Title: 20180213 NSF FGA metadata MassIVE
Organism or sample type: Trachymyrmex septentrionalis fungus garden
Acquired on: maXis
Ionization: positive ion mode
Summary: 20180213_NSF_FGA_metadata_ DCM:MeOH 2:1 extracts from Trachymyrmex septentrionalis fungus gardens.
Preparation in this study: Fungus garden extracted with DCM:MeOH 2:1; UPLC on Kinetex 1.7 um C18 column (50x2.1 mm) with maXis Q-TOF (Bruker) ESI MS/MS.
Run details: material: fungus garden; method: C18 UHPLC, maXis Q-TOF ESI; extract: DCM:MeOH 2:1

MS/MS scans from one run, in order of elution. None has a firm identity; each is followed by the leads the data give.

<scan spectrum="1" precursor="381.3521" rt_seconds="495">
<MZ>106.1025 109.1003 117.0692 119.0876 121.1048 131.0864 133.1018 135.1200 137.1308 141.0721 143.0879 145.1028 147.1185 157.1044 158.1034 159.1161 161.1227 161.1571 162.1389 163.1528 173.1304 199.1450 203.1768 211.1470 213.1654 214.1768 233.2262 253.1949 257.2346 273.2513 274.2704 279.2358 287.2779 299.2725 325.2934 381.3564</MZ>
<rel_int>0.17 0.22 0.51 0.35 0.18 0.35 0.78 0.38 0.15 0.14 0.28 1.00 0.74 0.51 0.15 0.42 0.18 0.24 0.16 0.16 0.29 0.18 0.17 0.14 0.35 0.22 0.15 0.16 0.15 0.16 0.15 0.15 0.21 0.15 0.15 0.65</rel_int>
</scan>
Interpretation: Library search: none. No confident formula. Low-mass fragments fit 133.1018 C10H13+, 131.0864 C10H11+.

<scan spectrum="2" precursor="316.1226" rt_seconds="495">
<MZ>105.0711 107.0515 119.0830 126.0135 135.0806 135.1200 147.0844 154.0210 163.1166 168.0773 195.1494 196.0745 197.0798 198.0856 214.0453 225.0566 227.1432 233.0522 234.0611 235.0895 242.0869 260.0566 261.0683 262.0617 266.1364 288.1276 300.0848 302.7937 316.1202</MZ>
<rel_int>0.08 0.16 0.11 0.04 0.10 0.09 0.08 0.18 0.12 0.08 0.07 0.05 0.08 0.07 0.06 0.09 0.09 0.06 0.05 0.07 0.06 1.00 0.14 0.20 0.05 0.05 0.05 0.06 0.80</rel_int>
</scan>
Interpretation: [M+H]+ of C17H18ClN3O; best candidate, uncertain: Bumetrizole, Cc1cc(-n2nc3ccc(Cl)cc3n2)c(O)c(C(C)(C)C)c1.
Chance of each structure for C17H18ClN3O [M+H]+: Bumetrizole, Cc1cc(-n2nc3ccc(Cl)cc3n2)c(O)c(C(C)(C)C)c1 57%; not listed 43%

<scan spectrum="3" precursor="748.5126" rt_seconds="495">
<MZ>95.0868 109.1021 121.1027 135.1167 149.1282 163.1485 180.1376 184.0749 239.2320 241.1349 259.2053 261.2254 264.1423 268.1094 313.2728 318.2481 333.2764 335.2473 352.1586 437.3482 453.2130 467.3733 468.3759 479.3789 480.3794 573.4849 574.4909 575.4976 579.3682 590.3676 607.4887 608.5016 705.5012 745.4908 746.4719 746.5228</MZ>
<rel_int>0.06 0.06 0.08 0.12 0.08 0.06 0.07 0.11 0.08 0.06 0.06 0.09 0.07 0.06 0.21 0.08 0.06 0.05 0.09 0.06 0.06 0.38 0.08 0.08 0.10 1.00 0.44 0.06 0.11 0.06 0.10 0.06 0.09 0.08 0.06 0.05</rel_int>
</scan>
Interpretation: Tentative composition C39H75NO10P+.

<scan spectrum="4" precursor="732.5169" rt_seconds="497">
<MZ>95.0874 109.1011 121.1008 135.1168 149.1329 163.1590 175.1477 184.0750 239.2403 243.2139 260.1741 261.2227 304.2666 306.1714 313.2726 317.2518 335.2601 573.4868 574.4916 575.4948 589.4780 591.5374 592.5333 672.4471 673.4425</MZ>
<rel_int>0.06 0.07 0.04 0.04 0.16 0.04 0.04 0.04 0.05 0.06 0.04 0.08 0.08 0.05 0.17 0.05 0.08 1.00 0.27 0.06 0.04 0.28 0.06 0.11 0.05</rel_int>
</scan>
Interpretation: Tentative composition C39H75NO9P+.

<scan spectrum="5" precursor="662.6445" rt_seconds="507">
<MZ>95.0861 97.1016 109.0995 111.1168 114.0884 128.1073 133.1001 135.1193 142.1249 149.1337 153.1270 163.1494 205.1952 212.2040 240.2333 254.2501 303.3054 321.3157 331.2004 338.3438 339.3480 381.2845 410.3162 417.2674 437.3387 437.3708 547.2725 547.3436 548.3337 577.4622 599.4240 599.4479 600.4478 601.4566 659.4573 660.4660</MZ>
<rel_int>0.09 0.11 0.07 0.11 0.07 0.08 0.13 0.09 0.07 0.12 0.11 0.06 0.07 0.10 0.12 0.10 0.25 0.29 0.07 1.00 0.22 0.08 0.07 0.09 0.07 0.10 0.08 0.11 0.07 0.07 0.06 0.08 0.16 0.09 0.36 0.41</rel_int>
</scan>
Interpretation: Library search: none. No confident formula. Low-mass fragments fit 111.1168 C8H15+, 97.1016 C7H13+, 95.0861 C7H11+.

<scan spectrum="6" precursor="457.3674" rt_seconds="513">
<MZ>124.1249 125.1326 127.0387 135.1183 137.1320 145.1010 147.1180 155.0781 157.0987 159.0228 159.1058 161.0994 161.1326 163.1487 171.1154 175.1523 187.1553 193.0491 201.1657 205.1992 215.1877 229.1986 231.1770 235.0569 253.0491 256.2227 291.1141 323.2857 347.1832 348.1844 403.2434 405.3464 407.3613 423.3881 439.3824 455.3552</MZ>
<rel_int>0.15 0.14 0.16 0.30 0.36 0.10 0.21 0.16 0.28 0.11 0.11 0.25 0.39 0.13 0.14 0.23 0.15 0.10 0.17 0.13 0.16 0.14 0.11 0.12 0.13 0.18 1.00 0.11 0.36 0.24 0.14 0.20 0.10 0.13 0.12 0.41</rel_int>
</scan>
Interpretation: Tentative composition C30H49O3+. Some main peaks are unassigned, so the spectrum may be mixed.

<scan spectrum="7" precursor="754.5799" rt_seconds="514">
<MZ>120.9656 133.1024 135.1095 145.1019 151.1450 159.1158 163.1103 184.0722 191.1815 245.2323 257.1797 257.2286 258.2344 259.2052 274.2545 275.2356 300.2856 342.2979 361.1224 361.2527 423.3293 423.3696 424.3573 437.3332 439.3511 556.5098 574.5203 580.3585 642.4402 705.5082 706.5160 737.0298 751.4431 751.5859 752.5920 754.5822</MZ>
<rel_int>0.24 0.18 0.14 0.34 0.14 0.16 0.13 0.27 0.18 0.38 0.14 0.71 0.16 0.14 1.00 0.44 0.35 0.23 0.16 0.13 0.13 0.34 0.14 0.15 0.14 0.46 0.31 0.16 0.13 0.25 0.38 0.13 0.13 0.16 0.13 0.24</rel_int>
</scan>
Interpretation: Tentative composition C43H80NO9+.

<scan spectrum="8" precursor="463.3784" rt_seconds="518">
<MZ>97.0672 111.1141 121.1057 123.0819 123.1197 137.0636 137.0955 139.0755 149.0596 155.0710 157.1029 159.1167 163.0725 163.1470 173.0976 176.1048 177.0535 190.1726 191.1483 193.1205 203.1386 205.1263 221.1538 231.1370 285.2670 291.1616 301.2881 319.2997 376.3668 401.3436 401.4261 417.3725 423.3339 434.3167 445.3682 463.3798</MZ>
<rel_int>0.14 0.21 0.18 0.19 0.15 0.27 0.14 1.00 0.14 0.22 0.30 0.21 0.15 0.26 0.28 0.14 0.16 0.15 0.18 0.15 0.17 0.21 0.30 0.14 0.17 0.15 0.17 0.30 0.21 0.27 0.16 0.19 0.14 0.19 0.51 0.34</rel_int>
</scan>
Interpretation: Tentative composition C29H51O4+.

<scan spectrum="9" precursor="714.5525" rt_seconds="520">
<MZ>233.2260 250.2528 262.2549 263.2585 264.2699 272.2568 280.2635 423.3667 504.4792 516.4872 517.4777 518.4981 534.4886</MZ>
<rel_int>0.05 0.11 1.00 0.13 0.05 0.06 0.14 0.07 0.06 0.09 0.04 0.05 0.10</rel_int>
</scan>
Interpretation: Ion formula C40H76NO9+; adduct and structure open.

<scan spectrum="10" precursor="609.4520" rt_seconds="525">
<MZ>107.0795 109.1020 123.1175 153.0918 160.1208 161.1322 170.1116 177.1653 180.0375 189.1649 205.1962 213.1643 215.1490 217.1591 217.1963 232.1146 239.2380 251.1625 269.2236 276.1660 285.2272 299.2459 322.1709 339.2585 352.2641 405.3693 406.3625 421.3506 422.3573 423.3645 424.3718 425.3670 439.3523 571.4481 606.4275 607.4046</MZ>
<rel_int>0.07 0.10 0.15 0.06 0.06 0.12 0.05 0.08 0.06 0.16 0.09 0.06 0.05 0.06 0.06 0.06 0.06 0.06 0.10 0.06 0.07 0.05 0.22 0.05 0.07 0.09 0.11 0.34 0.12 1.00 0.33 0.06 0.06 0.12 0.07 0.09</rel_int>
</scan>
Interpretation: Tentative composition C39H61O5+.

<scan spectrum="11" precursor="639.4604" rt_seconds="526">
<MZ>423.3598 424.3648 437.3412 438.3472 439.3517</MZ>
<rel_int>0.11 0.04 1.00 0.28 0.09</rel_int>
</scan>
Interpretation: Tentative composition C40H63O6+.
Chance of each structure for C40H62O6 [M+H]+: CC(C)C1=C2C3CCC4C5(C)CCC(OC(=O)CC(C)(C)C(=O)OC(C)(C)C)C(C)(C)C5CCC4(C)C3(C)CCC2(C=O)CC1=O 13%; not listed 87%

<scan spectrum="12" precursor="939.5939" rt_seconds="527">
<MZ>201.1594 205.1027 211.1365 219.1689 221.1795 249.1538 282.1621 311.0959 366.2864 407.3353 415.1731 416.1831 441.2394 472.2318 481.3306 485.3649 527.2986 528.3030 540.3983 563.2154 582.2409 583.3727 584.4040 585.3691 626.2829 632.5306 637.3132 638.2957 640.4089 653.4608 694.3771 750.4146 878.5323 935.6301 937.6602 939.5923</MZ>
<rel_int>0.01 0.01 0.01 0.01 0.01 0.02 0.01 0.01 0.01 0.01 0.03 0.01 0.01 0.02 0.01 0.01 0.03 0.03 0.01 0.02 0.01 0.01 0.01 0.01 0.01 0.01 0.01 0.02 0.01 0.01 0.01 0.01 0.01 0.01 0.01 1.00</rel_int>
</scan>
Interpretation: Tentative composition C56H84NaO10+. The call may need more than this one scan.
Chance of each structure for C56H84O10 [M+Na]+: CC(C)(C)c1cc(CCC(=O)OCC(CO)(COC(=O)CCc2cc(C(C)(C)C)c(O)c(C(C)(C)C)c2)COC(=O)CCc2cc(C(C)(C)C)c(O)c(C(C)(C)C)c2)cc(C(C)(C)C)c1O 23%; COCC(COC(=O)CCc1cc(C(C)C)c(O)c(C(C)(C)C)c1)(COC(=O)CCc1cc(C(C)(C)C)c(O)c(C(C)(C)C)c1)COC(=O)CCc1cc(C(C)(C)C)c(O)c(C(C)(C)C)c1 4%; not listed 73%

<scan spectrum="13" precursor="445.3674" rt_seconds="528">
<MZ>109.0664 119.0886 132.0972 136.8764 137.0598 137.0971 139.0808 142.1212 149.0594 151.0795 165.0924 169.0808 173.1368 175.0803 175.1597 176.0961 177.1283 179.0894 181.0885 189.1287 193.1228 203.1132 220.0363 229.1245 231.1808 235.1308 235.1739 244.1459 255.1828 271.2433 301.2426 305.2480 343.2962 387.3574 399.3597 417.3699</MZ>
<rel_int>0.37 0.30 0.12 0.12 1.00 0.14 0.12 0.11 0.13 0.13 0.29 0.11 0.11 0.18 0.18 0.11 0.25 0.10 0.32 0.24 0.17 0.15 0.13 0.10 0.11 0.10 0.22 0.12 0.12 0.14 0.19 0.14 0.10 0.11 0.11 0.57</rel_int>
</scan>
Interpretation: Tentative composition C29H49O3+.

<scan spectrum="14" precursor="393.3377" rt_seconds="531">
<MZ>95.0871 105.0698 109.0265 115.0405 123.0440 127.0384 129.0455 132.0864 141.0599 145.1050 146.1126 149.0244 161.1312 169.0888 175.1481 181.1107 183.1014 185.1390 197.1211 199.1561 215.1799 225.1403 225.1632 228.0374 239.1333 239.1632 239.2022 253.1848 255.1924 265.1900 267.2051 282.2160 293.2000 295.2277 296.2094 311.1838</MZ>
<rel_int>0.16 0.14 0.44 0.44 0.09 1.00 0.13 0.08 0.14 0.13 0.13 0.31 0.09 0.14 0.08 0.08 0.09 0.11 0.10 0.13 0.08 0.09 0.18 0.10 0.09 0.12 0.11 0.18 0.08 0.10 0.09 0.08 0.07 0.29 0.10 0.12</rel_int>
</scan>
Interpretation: Tentative composition C25H45O3+. This scan alone may not settle the call.

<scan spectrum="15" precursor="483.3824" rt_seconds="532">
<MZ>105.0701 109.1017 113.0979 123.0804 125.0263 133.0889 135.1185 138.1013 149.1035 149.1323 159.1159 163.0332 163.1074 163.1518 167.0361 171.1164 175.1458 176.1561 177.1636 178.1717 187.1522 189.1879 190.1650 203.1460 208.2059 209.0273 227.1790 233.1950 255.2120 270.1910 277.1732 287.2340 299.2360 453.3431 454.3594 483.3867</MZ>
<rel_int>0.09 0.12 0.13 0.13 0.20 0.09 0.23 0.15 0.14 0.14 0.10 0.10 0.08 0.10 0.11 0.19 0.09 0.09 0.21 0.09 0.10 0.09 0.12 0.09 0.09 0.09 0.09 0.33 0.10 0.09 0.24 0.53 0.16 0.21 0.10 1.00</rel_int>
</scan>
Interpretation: Tentative composition C32H51O3+.

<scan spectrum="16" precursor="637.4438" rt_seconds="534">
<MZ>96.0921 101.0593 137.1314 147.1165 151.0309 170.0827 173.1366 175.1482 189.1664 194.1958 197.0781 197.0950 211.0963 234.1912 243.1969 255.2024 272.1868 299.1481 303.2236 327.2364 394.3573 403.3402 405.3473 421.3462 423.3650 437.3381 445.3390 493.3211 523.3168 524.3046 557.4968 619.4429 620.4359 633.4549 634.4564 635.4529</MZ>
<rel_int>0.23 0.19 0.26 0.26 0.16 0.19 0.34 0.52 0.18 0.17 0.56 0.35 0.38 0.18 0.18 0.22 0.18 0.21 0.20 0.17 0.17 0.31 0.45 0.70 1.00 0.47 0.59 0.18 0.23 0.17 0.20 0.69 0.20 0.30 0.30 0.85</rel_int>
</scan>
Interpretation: Tentative composition C40H61O6+.
